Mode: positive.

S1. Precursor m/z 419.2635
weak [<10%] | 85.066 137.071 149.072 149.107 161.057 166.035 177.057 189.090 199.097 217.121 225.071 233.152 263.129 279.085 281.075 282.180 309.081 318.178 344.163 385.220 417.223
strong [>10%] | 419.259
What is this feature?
Small ions: 149.107 C9H13N2+, 137.071 C7H9N2O+. Observed at 200 s.

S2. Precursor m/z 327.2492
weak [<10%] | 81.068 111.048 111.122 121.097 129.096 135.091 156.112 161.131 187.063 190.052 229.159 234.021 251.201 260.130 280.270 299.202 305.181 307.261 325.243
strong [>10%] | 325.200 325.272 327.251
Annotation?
Small ions: 156.112 C7H14N3O+, 135.091 C8H11N2+, 121.097 C4H13N2O2+. Observed at 365 s.

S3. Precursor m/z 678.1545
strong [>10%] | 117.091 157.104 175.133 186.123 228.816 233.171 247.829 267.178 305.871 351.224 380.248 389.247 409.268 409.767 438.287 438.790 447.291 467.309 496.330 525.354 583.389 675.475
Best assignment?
Small ions: 117.091 C6H13O2+. Observed at 586 s.

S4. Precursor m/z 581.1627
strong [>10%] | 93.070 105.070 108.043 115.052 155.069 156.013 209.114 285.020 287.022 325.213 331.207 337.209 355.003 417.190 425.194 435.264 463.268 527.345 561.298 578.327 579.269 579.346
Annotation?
Small ions: 105.070 C8H9+, 93.070 C7H9+. Observed at 264 s.
